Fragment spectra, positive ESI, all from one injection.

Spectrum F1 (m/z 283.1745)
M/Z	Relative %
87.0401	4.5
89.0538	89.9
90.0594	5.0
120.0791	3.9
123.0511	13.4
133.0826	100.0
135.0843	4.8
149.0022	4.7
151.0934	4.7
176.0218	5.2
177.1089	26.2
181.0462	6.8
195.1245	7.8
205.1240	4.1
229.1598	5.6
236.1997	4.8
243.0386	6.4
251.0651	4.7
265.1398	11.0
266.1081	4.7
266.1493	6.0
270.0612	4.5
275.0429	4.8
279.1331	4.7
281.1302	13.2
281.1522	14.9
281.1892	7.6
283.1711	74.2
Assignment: Composition C12H27O7+; not identified further. This scan alone may not settle the call. Some main peaks are unassigned, so the spectrum may be mixed. Elutes at 2.2 min.

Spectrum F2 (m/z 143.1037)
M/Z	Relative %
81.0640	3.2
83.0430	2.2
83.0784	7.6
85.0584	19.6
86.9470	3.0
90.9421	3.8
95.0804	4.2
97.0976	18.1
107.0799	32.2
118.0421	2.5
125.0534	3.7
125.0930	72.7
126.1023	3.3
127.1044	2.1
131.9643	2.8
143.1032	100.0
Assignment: Tentative composition C6H16NaO2+. This ion alone may not settle the call. Elutes at 1.4 min.

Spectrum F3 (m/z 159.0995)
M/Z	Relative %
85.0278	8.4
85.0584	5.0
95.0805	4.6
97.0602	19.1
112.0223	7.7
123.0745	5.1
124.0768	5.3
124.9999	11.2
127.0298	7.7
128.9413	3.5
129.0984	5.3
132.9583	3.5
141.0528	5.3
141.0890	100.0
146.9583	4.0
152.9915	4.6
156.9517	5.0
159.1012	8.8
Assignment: Tentative composition C6H16NaO3+. This ion alone may not settle the call. Elutes at 1.8 min.
Peak formulas, by exact mass: 141.0890 C6H14NaO2+ loss of H2O

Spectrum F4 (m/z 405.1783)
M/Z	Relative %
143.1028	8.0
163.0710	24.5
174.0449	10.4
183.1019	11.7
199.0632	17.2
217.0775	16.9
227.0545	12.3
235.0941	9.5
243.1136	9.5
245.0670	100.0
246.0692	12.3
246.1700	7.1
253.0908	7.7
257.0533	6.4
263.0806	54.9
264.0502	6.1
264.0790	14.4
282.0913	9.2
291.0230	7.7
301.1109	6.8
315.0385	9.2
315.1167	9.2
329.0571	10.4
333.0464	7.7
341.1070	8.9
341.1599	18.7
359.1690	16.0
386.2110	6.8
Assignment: Tentative composition C24H25N2O4+. This scan alone may not settle the call. Elutes at 1.5 min.
Peak formulas, by exact mass: 163.0710 C5H11N2O4+; 183.1019 C10H15O3+; 235.0941 C13H15O4+; 257.0533 C13H9N2O4+; 263.0806 C16H11N2O2+

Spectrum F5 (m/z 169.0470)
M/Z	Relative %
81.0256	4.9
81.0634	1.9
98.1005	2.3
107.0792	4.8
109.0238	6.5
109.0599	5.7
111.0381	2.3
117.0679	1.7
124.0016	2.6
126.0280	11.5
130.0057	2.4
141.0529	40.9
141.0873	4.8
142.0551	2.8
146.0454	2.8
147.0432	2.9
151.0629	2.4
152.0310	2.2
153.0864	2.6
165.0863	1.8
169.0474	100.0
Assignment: Tentative composition C6H10NaO4+. This scan alone may not settle the call. Elutes at 2.1 min.
Peak formulas, by exact mass: 141.0529 C5H10NaO3+ loss of CO; 169.0474 C6H10NaO4+ (precursor)

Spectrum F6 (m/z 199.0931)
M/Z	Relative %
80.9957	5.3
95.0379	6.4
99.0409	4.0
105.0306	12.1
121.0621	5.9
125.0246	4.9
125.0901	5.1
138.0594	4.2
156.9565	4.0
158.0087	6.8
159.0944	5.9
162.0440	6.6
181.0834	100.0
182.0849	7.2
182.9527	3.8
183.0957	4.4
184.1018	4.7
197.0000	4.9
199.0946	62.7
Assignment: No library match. No confident formula. Neutral losses: H2O to 181.0834. Elutes at 2.1 min.

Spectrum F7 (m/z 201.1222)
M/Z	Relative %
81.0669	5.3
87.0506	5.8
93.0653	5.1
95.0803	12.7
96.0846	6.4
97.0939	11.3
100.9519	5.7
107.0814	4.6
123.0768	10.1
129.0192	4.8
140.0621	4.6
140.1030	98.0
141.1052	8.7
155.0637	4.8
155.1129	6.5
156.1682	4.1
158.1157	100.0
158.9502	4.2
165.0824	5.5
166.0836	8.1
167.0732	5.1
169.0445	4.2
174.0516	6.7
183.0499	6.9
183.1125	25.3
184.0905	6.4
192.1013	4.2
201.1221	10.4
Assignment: Composition C9H17N2O3+; not identified further. This scan alone may not settle the call. Elutes at 2.2 min.
Peak formulas, by exact mass: 93.0653 C2H9N2O2+; 107.0814 C3H11N2O2+ loss of C6H6O; 123.0768 C3H11N2O3+ loss of C6H6; 158.1157 C8H16NO2+ loss of HNCO; 183.1125 C9H15N2O2+ loss of H2O; 201.1221 C9H17N2O3+ (precursor)

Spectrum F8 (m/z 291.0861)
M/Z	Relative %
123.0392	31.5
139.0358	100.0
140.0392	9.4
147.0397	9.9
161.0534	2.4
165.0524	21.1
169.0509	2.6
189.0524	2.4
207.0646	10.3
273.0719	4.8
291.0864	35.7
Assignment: Composition C15H15O6+; not identified further. This scan alone may not settle the call. Some main peaks are unassigned, so the spectrum may be mixed. Elutes at 2.1 min.

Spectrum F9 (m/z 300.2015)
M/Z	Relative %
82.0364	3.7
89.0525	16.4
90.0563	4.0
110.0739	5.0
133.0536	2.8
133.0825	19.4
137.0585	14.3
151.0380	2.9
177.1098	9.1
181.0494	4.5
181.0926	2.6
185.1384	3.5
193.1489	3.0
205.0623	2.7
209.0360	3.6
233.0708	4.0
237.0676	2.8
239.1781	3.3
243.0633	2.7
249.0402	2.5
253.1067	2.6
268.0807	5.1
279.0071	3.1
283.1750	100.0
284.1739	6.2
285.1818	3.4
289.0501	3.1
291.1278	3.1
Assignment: Tentative composition C12H30NO7+. This ion alone may not settle the call. Elutes at 2.2 min.
Peak formulas, by exact mass: 137.0585 C8H9O2+; 283.1750 C12H27O7+ loss of NH3

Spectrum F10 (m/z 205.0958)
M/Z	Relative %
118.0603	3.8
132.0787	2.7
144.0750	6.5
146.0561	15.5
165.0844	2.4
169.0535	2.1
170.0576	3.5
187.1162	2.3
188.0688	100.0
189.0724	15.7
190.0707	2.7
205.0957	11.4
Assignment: Likely Tryptophan, NC(Cc1c[nH]c2ccccc12)C(=O)O (C11H12N2O2, [M+H]+). This scan alone may not settle the call. Elutes at 1.3 min.
Chance of each structure for C11H12N2O2 [M+H]+: Tryptophan, NC(Cc1c[nH]c2ccccc12)C(=O)O 0.87; something else 0.13
Peak formulas, by exact mass: 188.0688 C11H10NO2+ loss of NH3; 205.0957 C11H13N2O2+ (precursor)

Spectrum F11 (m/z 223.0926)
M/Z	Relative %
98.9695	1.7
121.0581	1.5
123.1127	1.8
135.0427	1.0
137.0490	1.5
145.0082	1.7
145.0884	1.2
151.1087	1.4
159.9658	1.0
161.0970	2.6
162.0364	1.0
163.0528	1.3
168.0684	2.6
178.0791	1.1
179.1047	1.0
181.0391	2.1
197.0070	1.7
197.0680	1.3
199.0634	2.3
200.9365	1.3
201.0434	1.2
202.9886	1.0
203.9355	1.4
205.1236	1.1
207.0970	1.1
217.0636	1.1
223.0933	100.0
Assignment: Tentative composition C10H16NaO4+. This scan alone may not settle the call. Elutes at 2.1 min.

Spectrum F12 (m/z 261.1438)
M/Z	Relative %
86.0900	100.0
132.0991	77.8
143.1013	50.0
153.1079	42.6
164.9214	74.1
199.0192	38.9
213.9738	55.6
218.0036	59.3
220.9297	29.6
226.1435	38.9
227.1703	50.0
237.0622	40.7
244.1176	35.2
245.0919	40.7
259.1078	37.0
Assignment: Composition C11H21N2O5+; not identified further. This scan alone may not settle the call. Elutes at 1.8 min.

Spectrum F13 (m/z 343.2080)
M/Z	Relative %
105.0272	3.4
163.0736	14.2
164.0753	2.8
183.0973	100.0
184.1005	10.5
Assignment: Composition C16H32NaO6+; not identified further. This scan alone may not settle the call. Elutes at 1.5 min.
Peak formulas, by exact mass: 183.0973 C8H16NaO3+

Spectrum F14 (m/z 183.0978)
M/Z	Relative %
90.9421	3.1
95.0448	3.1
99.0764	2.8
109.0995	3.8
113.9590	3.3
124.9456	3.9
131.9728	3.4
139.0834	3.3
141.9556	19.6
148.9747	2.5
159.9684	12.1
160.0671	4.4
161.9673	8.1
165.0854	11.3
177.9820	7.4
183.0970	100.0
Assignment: Reads as inorganic or metal-containing ion. This scan alone may not settle the call. Elutes at 1.4 min.

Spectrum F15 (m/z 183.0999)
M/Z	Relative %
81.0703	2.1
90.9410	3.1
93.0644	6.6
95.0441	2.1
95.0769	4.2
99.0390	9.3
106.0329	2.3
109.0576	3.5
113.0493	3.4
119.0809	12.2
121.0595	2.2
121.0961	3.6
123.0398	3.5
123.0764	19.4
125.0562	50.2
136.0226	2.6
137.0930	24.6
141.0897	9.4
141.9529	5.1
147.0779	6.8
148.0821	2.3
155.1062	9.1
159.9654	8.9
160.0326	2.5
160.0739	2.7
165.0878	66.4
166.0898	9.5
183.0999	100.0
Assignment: Tentative composition C10H15O3+. Elutes at 2.1 min.

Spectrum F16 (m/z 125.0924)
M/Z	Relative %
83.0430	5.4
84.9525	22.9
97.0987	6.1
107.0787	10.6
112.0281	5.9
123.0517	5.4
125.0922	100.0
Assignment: Tentative composition C6H14NaO+. This scan alone may not settle the call. Elutes at 1.5 min.

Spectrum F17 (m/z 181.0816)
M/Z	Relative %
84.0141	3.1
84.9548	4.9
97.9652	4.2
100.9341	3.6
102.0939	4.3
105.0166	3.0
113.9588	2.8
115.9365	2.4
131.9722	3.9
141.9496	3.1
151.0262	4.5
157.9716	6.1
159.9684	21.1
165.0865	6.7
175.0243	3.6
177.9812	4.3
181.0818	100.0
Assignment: Reads as inorganic or metal-containing ion. This scan alone may not settle the call. Elutes at 1.7 min.

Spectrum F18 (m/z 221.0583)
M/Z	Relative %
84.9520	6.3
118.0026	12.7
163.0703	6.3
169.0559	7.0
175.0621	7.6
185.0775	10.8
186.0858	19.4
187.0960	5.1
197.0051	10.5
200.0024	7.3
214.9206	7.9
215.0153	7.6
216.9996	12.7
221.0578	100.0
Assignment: Composition C10H10ClN4+; not identified further. This scan alone may not settle the call. Elutes at 1.4 min.

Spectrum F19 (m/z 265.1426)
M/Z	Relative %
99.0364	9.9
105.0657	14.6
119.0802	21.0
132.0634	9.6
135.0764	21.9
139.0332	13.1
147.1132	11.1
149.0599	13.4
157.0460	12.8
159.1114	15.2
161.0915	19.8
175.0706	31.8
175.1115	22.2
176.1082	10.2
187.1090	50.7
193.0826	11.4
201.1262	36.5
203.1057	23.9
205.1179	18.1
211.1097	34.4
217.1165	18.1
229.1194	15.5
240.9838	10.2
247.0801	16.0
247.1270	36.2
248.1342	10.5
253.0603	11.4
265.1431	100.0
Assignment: Ion C15H21O4+, likely [M+H]+ of C15H20O4; structure open. Elutes at 2.1 min.

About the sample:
Species: Homo sapiens
MS platform: maXis
Material: skin
Clinical group: healthy
Project: DrugMetabolism
